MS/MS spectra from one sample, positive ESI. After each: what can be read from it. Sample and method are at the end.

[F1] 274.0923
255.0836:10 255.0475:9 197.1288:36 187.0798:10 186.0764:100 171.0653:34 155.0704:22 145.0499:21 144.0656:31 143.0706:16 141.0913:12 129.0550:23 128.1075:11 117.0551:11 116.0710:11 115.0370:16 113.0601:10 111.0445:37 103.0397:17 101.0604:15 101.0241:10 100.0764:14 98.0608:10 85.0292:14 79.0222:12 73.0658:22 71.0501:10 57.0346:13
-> Precursor loses C5H7NO3 to 145.0499, C6H8O6 to 98.0608. Low-mass fragments fit 144.0656 C6H10NO3+, 141.0913 C8H13O2+, 129.0550 C6H9O3+, 128.1075 C7H14NO+, 117.0551 C5H9O3+, 116.0710 C5H10NO2+, 113.0601 C6H9O2+, 111.0445 C6H7O2+, 103.0397 C4H7O3+, 101.0604 C5H9O2+, 101.0241 C4H5O3+, 100.0764 C5H10NO+, 98.0608 C5H8NO+, 85.0292 C4H5O2+. It comes off at 2.4 min.

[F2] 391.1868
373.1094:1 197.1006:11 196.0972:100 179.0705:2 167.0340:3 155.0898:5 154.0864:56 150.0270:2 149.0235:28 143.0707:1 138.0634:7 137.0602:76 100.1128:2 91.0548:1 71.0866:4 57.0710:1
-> Possibly a dimer of the ion at 196.0972. Formula candidates: C20H27N2O6+ (81% of fragment height). It comes off at 2.2 min.

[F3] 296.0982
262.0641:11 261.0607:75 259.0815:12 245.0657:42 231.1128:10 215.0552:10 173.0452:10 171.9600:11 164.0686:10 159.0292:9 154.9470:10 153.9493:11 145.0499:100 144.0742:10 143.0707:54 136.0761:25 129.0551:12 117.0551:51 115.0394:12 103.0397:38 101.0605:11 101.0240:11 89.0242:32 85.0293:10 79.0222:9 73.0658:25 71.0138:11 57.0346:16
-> Low-mass fragments fit 173.0452 C7H9O5+, 129.0551 C6H9O3+, 117.0551 C5H9O3+, 115.0394 C5H7O3+, 103.0397 C4H7O3+, 101.0605 C5H9O2+, 101.0240 C4H5O3+, 89.0242 C3H5O3+, 85.0293 C4H5O2+. It comes off at 2.2 min.

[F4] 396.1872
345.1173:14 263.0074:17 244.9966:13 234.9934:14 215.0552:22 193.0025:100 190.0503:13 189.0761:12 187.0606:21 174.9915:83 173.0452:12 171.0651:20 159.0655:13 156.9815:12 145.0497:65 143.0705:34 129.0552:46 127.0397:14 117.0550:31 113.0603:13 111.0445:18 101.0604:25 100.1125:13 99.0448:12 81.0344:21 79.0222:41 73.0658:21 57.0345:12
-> Low-mass fragments fit 173.0452 C7H9O5+, 129.0552 C6H9O3+, 127.0397 C6H7O3+, 117.0550 C5H9O3+, 113.0603 C6H9O2+, 111.0445 C6H7O2+, 101.0604 C5H9O2+, 100.1125 C6H14N+, 99.0448 C5H7O2+, 81.0344 C5H5O+. It comes off at 2.3 min.

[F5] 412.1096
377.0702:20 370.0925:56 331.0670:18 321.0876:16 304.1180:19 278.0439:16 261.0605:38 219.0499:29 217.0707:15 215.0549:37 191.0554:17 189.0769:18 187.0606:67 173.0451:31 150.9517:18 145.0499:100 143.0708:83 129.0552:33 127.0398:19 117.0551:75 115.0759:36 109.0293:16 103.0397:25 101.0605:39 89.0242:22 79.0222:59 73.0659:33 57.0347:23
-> Low-mass fragments fit 129.0552 C6H9O3+, 127.0398 C6H7O3+, 117.0551 C5H9O3+, 115.0759 C6H11O2+, 109.0293 C6H5O2+, 103.0397 C4H7O3+, 101.0605 C5H9O2+, 89.0242 C3H5O3+. It comes off at 2.5 min.

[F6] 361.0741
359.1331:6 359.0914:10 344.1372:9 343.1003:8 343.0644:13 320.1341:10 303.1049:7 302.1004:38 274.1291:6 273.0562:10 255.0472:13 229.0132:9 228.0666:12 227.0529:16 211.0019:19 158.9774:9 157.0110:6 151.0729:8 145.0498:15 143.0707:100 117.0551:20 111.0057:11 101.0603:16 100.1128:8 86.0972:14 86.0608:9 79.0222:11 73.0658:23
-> Precursor loses H2O to 343.0644. Low-mass fragments fit 117.0551 C5H9O3+, 101.0603 C5H9O2+, 100.1128 C6H14N+, 86.0972 C5H12N+, 86.0608 C4H8NO+. It comes off at 2.3 min.

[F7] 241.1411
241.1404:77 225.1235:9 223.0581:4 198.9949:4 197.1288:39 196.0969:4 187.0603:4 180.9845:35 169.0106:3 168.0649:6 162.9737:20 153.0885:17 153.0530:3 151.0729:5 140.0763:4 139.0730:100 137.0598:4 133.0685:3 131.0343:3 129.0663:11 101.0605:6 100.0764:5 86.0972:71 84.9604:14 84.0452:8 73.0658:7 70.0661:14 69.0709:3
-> Low-mass fragments fit 101.0605 C5H9O2+. It comes off at 2.3 min.

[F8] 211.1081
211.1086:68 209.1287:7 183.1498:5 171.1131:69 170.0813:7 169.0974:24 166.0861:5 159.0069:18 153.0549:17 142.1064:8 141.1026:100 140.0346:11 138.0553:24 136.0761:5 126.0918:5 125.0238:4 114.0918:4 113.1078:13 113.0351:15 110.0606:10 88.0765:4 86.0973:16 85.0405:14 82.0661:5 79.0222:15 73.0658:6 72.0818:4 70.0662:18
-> Best ion formula, uncertain: C10H15N2O3+. This spectrum alone may not be enough to confirm it. It comes off at 2.2 min.
Peaks:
- 70.0662 C4H8N+ (loss of C6H7NO3)
- 72.0818 C4H10N+ (loss of C6H5NO3)
- 73.0658 C4H9O+ (loss of C6H6N2O2)
- 82.0661 C5H8N+ (loss of C5H7NO3)
- 85.0405 C3H5N2O+ (loss of C7H10O2)
- 86.0973 C5H12N+ (loss of C5H3NO3)
- 88.0765 C4H10NO+ (loss of C6H5NO2)
- 110.0606 C6H8NO+ (loss of C4H7NO2)
- 113.0351 C4H5N2O2+ (loss of C6H10O)
- 113.1078 C6H13N2+ (loss of C4H2O3)
- 114.0918 C6H12NO+ (loss of C4H3NO2)
- 125.0238 C6H5O3+ (loss of C4H10N2)
- 126.0918 C7H12NO+ (loss of C3H3NO2)
- 136.0761 C8H10NO+ (loss of C2H5NO2)
- 138.0553 C7H8NO2+ (loss of C3H7NO)
- 140.0346 C6H6NO3+ (loss of C4H9N)
- 141.1026 C7H13N2O+ (loss of C3H2O2)
- 153.0549 C8H9O3+ (loss of C2H6N2)
- 166.0861 C9H12NO2+ (loss of CH3NO)
- 169.0974 C8H13N2O2+ (loss of C2H2O)
- 170.0813 C8H12NO3+ (loss of C2H3N)
- 211.1086 C10H15N2O3+ (precursor)

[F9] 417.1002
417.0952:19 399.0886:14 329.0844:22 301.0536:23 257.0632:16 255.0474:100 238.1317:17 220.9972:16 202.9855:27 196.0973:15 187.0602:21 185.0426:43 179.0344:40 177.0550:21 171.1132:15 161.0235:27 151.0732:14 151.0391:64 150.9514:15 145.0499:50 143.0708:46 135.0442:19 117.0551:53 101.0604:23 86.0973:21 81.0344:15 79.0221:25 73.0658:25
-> Precursor loses C6H10O5 to 255.0474. Low-mass fragments fit 117.0551 C5H9O3+, 101.0604 C5H9O2+, 86.0973 C5H12N+, 81.0344 C5H5O+. Commonly read as 86.0973 (leucine or isoleucine immonium), though other structures fit. It comes off at 2.3 min.

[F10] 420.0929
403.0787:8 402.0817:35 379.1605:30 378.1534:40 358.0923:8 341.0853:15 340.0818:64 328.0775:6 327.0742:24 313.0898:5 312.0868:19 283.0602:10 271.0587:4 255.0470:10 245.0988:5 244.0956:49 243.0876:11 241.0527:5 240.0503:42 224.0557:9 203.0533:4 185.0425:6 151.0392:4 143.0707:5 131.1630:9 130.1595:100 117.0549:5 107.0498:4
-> Formula candidates: C20H22NO5S2+ (70% of fragment height). Low-mass fragments fit 130.1595 C8H20N+, 117.0549 C5H9O3+. It comes off at 2.5 min.

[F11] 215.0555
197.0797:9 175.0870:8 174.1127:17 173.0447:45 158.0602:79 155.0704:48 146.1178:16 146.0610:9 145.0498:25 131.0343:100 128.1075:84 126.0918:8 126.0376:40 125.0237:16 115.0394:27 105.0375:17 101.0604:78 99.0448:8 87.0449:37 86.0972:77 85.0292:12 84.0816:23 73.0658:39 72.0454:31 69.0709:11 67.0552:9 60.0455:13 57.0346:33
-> Precursor loses C2H2O to 173.0447. Low-mass fragments fit 125.0237 C6H5O3+, 115.0394 C5H7O3+, 101.0604 C5H9O2+, 99.0448 C5H7O2+, 87.0449 C4H7O2+, 85.0292 C4H5O2+. It comes off at 2.1 min.

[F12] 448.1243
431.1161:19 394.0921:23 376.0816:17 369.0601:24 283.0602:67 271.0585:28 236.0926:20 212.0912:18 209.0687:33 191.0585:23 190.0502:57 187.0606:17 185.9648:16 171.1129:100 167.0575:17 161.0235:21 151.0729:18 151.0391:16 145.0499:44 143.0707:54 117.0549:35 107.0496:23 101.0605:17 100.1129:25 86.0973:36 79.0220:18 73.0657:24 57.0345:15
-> Low-mass fragments fit 117.0549 C5H9O3+, 107.0496 C7H7O+, 101.0605 C5H9O2+, 100.1129 C6H14N+, 86.0973 C5H12N+, 73.0657 C4H9O+. Commonly read as 86.0973 (leucine or isoleucine immonium), though other structures fit. It comes off at 2.3 min.

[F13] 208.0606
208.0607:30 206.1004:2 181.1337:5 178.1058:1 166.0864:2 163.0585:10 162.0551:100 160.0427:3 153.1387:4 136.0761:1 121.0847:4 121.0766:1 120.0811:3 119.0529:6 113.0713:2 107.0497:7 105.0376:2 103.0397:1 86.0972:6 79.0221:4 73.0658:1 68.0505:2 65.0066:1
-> Best ion formula, uncertain: C10H10NO4+. This spectrum alone may not be enough to confirm it. It comes off at 2.5 min.
Structure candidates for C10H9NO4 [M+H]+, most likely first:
- O=C1NC(C(=O)O)Cc2ccc(O)cc21: 9%
- JS-1, O=C(O)C1Cc2cc(O)c(O)cc2C=N1: 3%
- not listed: 88%
Peaks:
- 107.0497 C7H7O+ (loss of C3H3NO3)
- 162.0551 C9H8NO2+ (loss of CH2O2)
- 208.0607 C10H10NO4+ (precursor)

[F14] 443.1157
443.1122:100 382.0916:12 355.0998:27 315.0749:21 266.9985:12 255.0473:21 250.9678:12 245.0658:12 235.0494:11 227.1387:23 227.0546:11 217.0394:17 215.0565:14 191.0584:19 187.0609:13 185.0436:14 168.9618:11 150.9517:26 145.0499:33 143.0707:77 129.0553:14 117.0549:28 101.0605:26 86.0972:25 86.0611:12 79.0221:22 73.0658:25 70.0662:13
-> Low-mass fragments fit 129.0553 C6H9O3+, 117.0549 C5H9O3+, 101.0605 C5H9O2+, 86.0972 C5H12N+. Commonly read as 86.0972 (leucine or isoleucine immonium), though other structures fit. It comes off at 2.6 min.

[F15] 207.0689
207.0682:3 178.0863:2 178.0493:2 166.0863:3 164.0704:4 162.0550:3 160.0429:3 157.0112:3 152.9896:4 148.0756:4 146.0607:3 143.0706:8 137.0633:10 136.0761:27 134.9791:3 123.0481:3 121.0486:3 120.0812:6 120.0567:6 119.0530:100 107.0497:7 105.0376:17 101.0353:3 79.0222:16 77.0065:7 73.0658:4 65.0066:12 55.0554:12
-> Best ion formula, uncertain: C8H15O4S+. It comes off at 2.3 min.
Peaks:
- 55.0554 C4H7+ (loss of C4H8O4S)
- 65.0066 CH5OS+ (loss of C7H10O3)
- 77.0065 C2H5OS+ (loss of C6H10O3)
- 79.0222 C2H7OS+ (loss of C6H8O3)
- 105.0376 C4H9OS+ (loss of C4H6O3)
- 107.0497 C7H7O+ (loss of CH8O3S)
- 119.0530 C5H11OS+ (loss of C3H4O3)
- 137.0633 C5H13O2S+ (loss of C3H2O2)
- 207.0682 C8H15O4S+ (precursor)

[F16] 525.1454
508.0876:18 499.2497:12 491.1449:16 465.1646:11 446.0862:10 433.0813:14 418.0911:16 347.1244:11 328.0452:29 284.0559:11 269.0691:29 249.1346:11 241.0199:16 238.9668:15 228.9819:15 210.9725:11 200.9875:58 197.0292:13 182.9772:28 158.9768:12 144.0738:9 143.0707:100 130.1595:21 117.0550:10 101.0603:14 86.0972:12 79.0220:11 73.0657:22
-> Formula candidates: C21H25N4O12+ (79% of fragment height). Low-mass fragments fit 130.1595 C8H20N+, 117.0550 C5H9O3+, 101.0603 C5H9O2+, 86.0972 C5H12N+, 73.0657 C4H9O+. It comes off at 2.4 min.

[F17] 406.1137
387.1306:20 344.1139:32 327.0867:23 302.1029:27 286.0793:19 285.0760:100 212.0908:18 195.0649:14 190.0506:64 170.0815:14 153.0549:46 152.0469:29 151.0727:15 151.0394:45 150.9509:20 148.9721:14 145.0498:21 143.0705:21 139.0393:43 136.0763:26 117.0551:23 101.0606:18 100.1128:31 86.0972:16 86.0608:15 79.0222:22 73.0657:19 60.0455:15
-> Formula candidates: C19H20NO9+ (80% of fragment height). If C19H20NO9+: assigned ions: 344.1139 C18H18NO6+, 327.0867 C18H15O6+, 302.1029 C16H16NO5+, 285.0760 C16H13O5+, 195.0649 C10H11O4+, 190.0506 C10H8NO3+, 170.0815 C8H12NO3+, 153.0549 C8H9O3+, 151.0394 C8H7O3+, 148.9721 C3HO7+, 145.0498 C6H9O4+, 139.0393 C7H7O3+, 117.0551 C5H9O3+, 101.0606 C5H9O2+, 73.0657 C4H9O+. It comes off at 2.3 min.

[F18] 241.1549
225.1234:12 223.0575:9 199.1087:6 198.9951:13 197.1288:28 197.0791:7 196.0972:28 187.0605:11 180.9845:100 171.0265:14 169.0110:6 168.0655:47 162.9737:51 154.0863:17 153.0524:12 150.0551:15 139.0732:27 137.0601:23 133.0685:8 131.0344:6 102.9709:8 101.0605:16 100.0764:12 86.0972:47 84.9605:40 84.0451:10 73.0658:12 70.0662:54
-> Precursor loses C2H7N to 196.0972. Low-mass fragments fit 101.0605 C5H9O2+, 100.0764 C5H10NO+, 86.0972 C5H12N+, 84.0451 C4H6NO+. Commonly read as 86.0972 (leucine or isoleucine immonium), though other structures fit. It comes off at 2.2 min.

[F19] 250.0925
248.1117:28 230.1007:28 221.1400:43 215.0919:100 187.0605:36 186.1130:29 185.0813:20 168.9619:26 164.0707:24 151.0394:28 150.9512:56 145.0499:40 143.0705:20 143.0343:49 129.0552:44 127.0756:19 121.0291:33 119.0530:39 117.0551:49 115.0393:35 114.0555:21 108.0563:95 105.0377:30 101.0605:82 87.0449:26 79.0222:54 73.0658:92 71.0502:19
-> Low-mass fragments fit 129.0552 C6H9O3+, 117.0551 C5H9O3+, 115.0393 C5H7O3+, 114.0555 C5H8NO2+, 108.0563 C5H6N3+, 101.0605 C5H9O2+, 87.0449 C4H7O2+. It comes off at 2.3 min.

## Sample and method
Sample origin: Fusarium fujikuroi
Acquired on: Q Exactive
Medium: high-nitrogen ICI medium (60 mM NH4NO3)
Material: culture extract
Treatment: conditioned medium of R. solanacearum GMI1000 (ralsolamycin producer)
Title: Fusarium
Keywords: Co-Culture 10% ICI 100% ICI
